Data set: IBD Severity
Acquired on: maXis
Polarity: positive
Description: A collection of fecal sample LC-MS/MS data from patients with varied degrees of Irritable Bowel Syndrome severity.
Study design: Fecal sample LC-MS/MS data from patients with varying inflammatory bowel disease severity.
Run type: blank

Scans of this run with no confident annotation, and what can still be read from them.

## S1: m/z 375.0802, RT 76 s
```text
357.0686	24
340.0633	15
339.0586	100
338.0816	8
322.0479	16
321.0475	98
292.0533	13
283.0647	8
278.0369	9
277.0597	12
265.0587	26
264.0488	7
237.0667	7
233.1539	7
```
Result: Precursor loses H2O to 357.0686, 2 H2O to 339.0586, 3 H2O to 321.0475. Candidate ion formulas, none certain: C18H16FN2O4S+, score 0.69. If right, neutral C18H15FN2O4S, [M+H]+. Assuming C18H16FN2O4S+: fragments: 357.0686 C18H14FN2O3S+, 339.0586 C18H12FN2O2S+, 321.0475 C18H10FN2OS+. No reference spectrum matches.

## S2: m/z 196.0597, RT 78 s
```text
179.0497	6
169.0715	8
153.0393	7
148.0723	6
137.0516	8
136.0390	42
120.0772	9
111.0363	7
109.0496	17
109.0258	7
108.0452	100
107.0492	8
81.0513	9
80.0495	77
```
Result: [M+H]+ of C9H9NO4; probably N-Acetyl Mesalazine, CC(=O)Nc1ccc(O)c(C(=O)O)c1 or a near isomer. Likely class: Benzene and substituted derivatives. (p = 0.73).
Ranked candidates for C9H9NO4 [M+H]+: 43% N-Acetyl Mesalazine, CC(=O)Nc1ccc(O)c(C(=O)O)c1; 57% other
Peak assignments: m/z 80.0495 C5H6N+ loss of C4H4O4; m/z 107.0492 C7H7O+ loss of C2H3NO3; m/z 108.0452 C6H6NO+ loss of C3H4O3; m/z 136.0390 C7H6NO2+ loss of C2H4O2

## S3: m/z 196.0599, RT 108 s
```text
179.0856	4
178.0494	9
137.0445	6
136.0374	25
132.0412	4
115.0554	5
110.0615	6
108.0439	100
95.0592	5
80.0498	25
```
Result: [M+H]+ of C9H9NO4; probably N-Acetyl Mesalazine, CC(=O)Nc1ccc(O)c(C(=O)O)c1 or a near isomer. (p = 0.71).
Ranked candidates for C9H9NO4 [M+H]+: 41% N-Acetyl Mesalazine, CC(=O)Nc1ccc(O)c(C(=O)O)c1; 59% other
Peak assignments: m/z 80.0498 C5H6N+ loss of C4H4O4; m/z 108.0439 C6H6NO+ loss of C3H4O3; m/z 136.0374 C7H6NO2+ loss of C2H4O2; m/z 178.0494 C9H8NO3+ loss of H2O

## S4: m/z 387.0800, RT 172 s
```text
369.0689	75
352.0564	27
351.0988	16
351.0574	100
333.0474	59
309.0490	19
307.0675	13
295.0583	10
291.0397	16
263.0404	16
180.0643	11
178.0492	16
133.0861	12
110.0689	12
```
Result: Ion C18H15N2O8+, likely [M+H]+ of C18H14N2O8; structure open. A better scan would help confirm this. (p = 0.76).
Peak assignments: m/z 178.0492 C9H8NO3+; m/z 180.0643 C9H10NO3+; m/z 295.0583 C17H11O5+ loss of CH4N2O3; m/z 309.0490 C16H9N2O5+ loss of C2H6O3; m/z 351.0574 C18H11N2O6+ loss of 2 H2O; m/z 369.0689 C18H13N2O7+ loss of H2O

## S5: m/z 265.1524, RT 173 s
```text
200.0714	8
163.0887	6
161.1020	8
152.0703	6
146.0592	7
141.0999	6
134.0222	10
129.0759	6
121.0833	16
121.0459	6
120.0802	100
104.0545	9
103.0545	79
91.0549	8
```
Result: Ion C14H21N2O3+, likely [M+H]+ of C14H20N2O3; structure open. Likely class: Carboxylic acids and derivatives. (p = 0.80).
Peak assignments: m/z 91.0549 C7H7+ loss of C7H14N2O3; m/z 103.0545 C8H7+ loss of C6H14N2O3; m/z 120.0802 C8H10N+ loss of C6H11NO3; m/z 134.0222 C7H4NO2+ loss of C7H17NO; m/z 146.0592 C9H8NO+ loss of C5H13NO2; m/z 152.0703 C8H10NO2+ loss of C6H11NO

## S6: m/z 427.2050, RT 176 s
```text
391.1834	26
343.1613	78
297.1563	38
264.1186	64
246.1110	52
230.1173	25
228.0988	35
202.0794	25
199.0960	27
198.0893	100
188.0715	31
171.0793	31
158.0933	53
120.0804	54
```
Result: Precursor loses 2 H2O to 391.1834. Fragments with one fitting formula: 120.0804 C8H10N+. Formula: undetermined. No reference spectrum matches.

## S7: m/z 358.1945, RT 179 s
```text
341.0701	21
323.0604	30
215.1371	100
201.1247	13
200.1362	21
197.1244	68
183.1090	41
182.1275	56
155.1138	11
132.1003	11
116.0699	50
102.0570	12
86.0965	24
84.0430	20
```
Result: Fragments with one fitting formula: 116.0699 C5H10NO2+, 86.0965 C5H12N+. Formula: undetermined. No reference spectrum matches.

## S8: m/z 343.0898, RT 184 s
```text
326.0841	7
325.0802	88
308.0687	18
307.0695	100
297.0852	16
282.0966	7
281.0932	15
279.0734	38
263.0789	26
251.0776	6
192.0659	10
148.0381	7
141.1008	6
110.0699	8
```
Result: Ion C17H15N2O6+, likely [M+H]+ of C17H14N2O6; structure open. (p = 0.81).
Peak assignments: m/z 148.0381 C8H6NO2+ loss of C9H9NO4; m/z 192.0659 C10H10NO3+ loss of C7H5NO3; m/z 263.0789 C16H11N2O2+ loss of CH4O4; m/z 279.0734 C16H11N2O3+ loss of CH2O2 + H2O; m/z 281.0932 C16H13N2O3+ loss of CH2O3; m/z 297.0852 C16H13N2O4+ loss of CH2O2; m/z 307.0695 C17H11N2O4+ loss of 2 H2O; m/z 325.0802 C17H13N2O5+ loss of H2O

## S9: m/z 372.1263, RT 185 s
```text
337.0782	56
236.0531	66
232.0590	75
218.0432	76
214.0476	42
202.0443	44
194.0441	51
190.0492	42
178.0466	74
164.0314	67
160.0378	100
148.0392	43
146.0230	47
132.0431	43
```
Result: Tentative composition C16H22NO9+. (p = 0.69).
Peak assignments: m/z 132.0431 C8H6NO+; m/z 148.0392 C8H6NO2+; m/z 160.0378 C9H6NO2+; m/z 190.0492 C10H8NO3+ loss of C6H14O6; m/z 194.0441 C9H8NO4+ loss of C7H14O5; m/z 236.0531 C11H10NO5+ loss of C5H12O4

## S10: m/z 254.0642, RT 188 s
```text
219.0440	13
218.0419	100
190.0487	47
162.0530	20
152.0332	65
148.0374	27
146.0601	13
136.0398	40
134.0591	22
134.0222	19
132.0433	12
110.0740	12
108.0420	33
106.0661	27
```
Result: [M+H]+ of C11H11NO6; best candidate, uncertain: 5-(3-carboxypropanoylamino)-2-hydroxybenzoic acid, O=C(O)CCC(=O)Nc1ccc(O)c(C(=O)O)c1. (p = 0.63).
Ranked candidates for C11H11NO6 [M+H]+: 63% 5-(3-carboxypropanoylamino)-2-hydroxybenzoic acid, O=C(O)CCC(=O)Nc1ccc(O)c(C(=O)O)c1; 37% other
Peak assignments: m/z 132.0433 C8H6NO+ loss of C3H6O5; m/z 134.0222 C7H4NO2+ loss of C4H8O4; m/z 134.0591 C8H8NO+ loss of C3H4O5; m/z 136.0398 C7H6NO2+ loss of C4H6O4; m/z 146.0601 C9H8NO+ loss of C2H4O5; m/z 148.0374 C8H6NO2+ loss of C3H6O4; m/z 152.0332 C7H6NO3+ loss of C4H6O3; m/z 162.0530 C9H8NO2+ loss of C2H4O4; m/z 190.0487 C10H8NO3+ loss of CH2O2 + H2O; m/z 218.0419 C11H8NO4+ loss of 2 H2O

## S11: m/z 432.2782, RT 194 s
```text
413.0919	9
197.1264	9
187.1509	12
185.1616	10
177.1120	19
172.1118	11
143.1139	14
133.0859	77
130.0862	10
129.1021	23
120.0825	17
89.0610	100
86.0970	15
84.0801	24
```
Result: Tentative composition C18H42NO10+. This spectrum alone may not be enough to confirm it.

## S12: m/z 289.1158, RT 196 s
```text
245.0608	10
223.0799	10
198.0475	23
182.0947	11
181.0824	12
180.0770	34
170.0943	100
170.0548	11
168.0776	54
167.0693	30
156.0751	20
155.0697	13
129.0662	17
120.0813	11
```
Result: Ion C15H17N2O4+, likely [M+H]+ of C15H16N2O4; structure open. A better scan would help confirm this. (p = 0.80).
Ranked candidates for C15H16N2O4 [M+H]+: 28% O=C(O)CCC1NC(C(=O)O)Cc2c1[nH]c1ccccc21; 6% O=C(O)CCC1(C(=O)O)NCCc2c1[nH]c1ccccc21; 66% other
Peak assignments: m/z 120.0813 C8H10N+ loss of C7H7NO4; m/z 129.0662 C5H9N2O2+ loss of C10H8O2; m/z 155.0697 C8H11O3+ loss of C7H6N2O; m/z 167.0693 C9H11O3+ loss of C6H6N2O; m/z 170.0943 C12H12N+ loss of C3H5NO4; m/z 182.0947 C13H12N+ loss of C2H5NO4

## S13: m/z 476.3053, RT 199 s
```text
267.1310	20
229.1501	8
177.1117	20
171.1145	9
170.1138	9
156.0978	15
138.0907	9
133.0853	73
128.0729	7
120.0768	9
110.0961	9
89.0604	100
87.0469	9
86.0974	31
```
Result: Tentative composition C20H46NO11+. (p = 0.64).
Peak assignments: m/z 89.0604 C4H9O2+; m/z 133.0853 C6H13O3+; m/z 171.1145 C13H15+; m/z 177.1117 C8H17O4+

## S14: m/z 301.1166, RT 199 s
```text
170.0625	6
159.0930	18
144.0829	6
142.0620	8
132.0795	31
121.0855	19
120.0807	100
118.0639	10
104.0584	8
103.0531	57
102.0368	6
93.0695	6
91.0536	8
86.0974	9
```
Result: Tentative composition C16H17N2O4+. (p = 0.55).
Peak assignments: m/z 91.0536 C7H7+; m/z 93.0695 C7H9+; m/z 103.0531 C8H7+ loss of C8H10N2O4; m/z 118.0639 C8H8N+ loss of C8H9NO4; m/z 120.0807 C8H10N+ loss of C8H7NO4; m/z 132.0795 C9H10N+ loss of C7H7NO4

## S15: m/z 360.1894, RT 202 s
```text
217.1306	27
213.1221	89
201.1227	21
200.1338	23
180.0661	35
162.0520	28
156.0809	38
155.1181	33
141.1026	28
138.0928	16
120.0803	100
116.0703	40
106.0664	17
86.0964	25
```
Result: Tentative composition C19H26N3O4+. (p = 0.53).
Ranked candidates for C19H25N3O4 [M+H]+: 32% Phe-Pro-Pro, NC(Cc1ccccc1)C(=O)N1CCCC1C(=O)N1CCCC1C(=O)O; 4% Pro-Phe-Pro, O=C(NC(Cc1ccccc1)C(=O)N1CCCC1C(=O)O)C1CCCN1; 64% other
Peak assignments: m/z 86.0964 C5H12N+; m/z 116.0703 C5H10NO2+; m/z 120.0803 C8H10N+; m/z 141.1026 C7H13N2O+; m/z 155.1181 C8H15N2O+; m/z 156.0809 C11H10N+; m/z 180.0661 C9H10NO3+ loss of C10H16N2O; m/z 201.1227 C9H17N2O3+ loss of C10H9NO; m/z 213.1221 C10H17N2O3+ loss of C9H9NO; m/z 217.1306 C13H17N2O+ loss of C6H9NO3

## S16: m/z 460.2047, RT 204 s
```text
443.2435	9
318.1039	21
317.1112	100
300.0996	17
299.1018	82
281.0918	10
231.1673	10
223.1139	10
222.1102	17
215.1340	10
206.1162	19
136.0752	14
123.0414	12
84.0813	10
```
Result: Tentative composition C23H30N3O7+. A better scan would help confirm this. (p = 0.72).
Peak assignments: m/z 84.0813 C5H10N+; m/z 136.0752 C8H10NO+; m/z 206.1162 C12H16NO2+; m/z 222.1102 C12H16NO3+; m/z 231.1673 C11H23N2O3+; m/z 281.0918 C16H13N2O3+ loss of C7H17NO4; m/z 299.1018 C16H15N2O4+ loss of C7H15NO3; m/z 300.0996 C20H14NO2+ loss of C3H16N2O5; m/z 317.1112 C16H17N2O5+ loss of C7H13NO2; m/z 318.1039 C15H16N3O5+ loss of C8H14O2

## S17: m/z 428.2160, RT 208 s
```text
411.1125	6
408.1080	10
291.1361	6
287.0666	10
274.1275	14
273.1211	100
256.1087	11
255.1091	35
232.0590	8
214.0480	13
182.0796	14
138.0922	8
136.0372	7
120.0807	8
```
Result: Tentative composition C23H30N3O5+. (p = 0.57).
Peak assignments: m/z 120.0807 C8H10N+; m/z 136.0372 C7H6NO2+; m/z 182.0796 C9H12NO3+; m/z 214.0480 C12H8NO3+; m/z 232.0590 C12H10NO4+ loss of C11H20N2O; m/z 273.1211 C15H17N2O3+ loss of C8H13NO2; m/z 287.0666 C14H11N2O5+ loss of C9H19N; m/z 291.1361 C20H19O2+ loss of C3H11N3O3

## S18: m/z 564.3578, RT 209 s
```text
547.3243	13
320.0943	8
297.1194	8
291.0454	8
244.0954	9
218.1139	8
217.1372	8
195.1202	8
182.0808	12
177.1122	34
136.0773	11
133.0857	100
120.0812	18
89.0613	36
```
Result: Likely dodecaethylene glycol, OCCOCCOCCOCCOCCOCCOCCOCCOCCOCCOCCOCCO (C24H50O13, [M+NH4]+). Likely class: Organooxygen compounds. (p = 0.82).
Ranked candidates for C24H50O13 [M+NH4]+: 82% dodecaethylene glycol, OCCOCCOCCOCCOCCOCCOCCOCCOCCOCCOCCOCCO; 18% other
Peak assignments: m/z 133.0857 C6H13O3+ (*CCOCCOCCO); m/z 177.1122 C8H17O4+ (*CCOCCOCCOCCO); m/z 182.0808 C9H12NO3+; m/z 195.1202 C8H19O5+ (*OCCOCCOCCOCCO); m/z 244.0954 C14H14NO3+

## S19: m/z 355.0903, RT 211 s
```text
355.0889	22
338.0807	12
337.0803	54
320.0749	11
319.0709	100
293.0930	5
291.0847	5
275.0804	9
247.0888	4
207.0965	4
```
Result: Ion C18H15N2O6+, likely [M+H]+ of C18H14N2O6; structure open. (p = 0.79).
Ranked candidates for C18H14N2O6 [M+H]+: 17% pyrazolofluostatin B, CC1(O)c2[nH]nc3c(O)c4c(c(c23)C(O)C1O)C(=O)c1cccc(O)c1-4; 83% other
Peak assignments: m/z 275.0804 C17H11N2O2+ loss of CH4O4; m/z 293.0930 C17H13N2O3+ loss of CH2O3; m/z 319.0709 C18H11N2O4+ loss of 2 H2O; m/z 337.0803 C18H13N2O5+ loss of H2O; m/z 355.0889 C18H15N2O6+ (precursor)

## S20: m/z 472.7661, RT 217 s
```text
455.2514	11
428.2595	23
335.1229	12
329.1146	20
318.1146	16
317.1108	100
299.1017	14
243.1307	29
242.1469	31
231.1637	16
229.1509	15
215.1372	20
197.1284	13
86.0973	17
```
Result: Fragments with one fitting formula: 86.0973 C5H12N+. Formula: undetermined. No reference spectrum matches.

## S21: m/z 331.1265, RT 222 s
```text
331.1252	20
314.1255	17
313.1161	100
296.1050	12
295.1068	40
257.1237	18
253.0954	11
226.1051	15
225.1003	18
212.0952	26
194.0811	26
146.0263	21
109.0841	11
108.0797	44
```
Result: Tentative composition C17H19N2O5+. (p = 0.57).
Peak assignments: m/z 108.0797 C7H10N+; m/z 194.0811 C10H12NO3+ loss of C7H7NO2; m/z 225.1003 C14H13N2O+ loss of C3H6O4; m/z 226.1051 C11H16NO4+ loss of C6H3NO; m/z 253.0954 C15H13N2O2+ loss of C2H6O3; m/z 295.1068 C17H15N2O3+ loss of 2 H2O; m/z 313.1161 C17H17N2O4+ loss of H2O; m/z 331.1252 C17H19N2O5+ (precursor)

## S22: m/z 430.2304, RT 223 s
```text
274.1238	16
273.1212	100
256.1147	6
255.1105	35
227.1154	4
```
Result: Ion C23H32N3O5+, likely [M+H]+ of C23H31N3O5; structure open. (p = 0.73).
Peak assignments: m/z 227.1154 C14H15N2O+; m/z 255.1105 C15H15N2O2+ loss of C8H17NO3; m/z 273.1212 C15H17N2O3+ loss of C8H15NO2

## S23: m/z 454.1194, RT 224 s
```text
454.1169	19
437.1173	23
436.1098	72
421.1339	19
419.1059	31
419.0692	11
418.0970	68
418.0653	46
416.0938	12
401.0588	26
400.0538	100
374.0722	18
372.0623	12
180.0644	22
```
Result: Precursor loses H2O to 436.1098, 2 H2O to 418.0970. Formula: undetermined. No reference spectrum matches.

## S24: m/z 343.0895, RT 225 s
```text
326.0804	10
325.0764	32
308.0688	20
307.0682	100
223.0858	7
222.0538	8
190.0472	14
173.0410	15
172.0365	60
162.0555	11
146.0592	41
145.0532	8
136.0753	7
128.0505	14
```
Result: Ion C17H15N2O6+, likely [M+H]+ of C17H14N2O6; structure open. (p = 0.90).
Peak assignments: m/z 136.0753 C8H10NO+; m/z 146.0592 C9H8NO+ loss of C8H7NO5; m/z 162.0555 C9H8NO2+ loss of C8H7NO4; m/z 190.0472 C10H8NO3+ loss of C7H7NO3; m/z 222.0538 C14H8NO2+ loss of C3H7NO4; m/z 223.0858 C14H11N2O+ loss of C3H4O5; m/z 307.0682 C17H11N2O4+ loss of 2 H2O

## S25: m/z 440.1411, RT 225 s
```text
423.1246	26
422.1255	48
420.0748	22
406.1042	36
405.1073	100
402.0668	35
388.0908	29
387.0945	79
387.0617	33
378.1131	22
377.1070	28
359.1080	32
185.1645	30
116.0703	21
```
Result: Ion C22H22N3O7+, likely [M+H]+ of C22H21N3O7; structure open. A better scan would help confirm this. (p = 0.71).
Peak assignments: m/z 116.0703 C5H10NO2+; m/z 359.1080 C19H19O7+ loss of C3H3N3; m/z 387.0945 C22H15N2O5+ loss of 2 H2O + NH3; m/z 388.0908 C21H14N3O5+ loss of CH8O2; m/z 405.1073 C22H17N2O6+ loss of H2O + NH3; m/z 406.1042 C21H16N3O6+ loss of CH6O

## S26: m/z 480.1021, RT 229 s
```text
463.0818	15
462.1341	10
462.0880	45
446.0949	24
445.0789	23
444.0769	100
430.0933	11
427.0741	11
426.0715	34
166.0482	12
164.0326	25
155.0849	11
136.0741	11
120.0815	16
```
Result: Precursor loses 3 H2O to 426.0715. Fragments with one fitting formula: 155.0849 C12H11+. Formula: undetermined. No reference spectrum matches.

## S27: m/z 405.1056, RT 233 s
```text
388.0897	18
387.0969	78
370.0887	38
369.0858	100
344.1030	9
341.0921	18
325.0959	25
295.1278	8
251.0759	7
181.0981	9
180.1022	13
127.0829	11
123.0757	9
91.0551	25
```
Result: Precursor loses H2O to 387.0969, 2 H2O to 369.0858, CH2O2 + H2O to 341.0921. Formula: undetermined. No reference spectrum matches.

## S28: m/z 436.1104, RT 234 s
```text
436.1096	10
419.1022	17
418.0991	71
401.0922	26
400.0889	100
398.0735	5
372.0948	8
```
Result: Precursor loses H2O to 418.0991, 2 H2O to 400.0889. Formula: undetermined. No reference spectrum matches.

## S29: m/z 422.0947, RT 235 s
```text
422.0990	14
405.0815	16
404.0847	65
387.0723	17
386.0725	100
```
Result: Tentative composition C21H16N3O7+. (p = 0.66).
Peak assignments: m/z 386.0725 C21H12N3O5+ loss of 2 H2O; m/z 404.0847 C21H14N3O6+ loss of H2O; m/z 422.0990 C21H16N3O7+ (precursor)
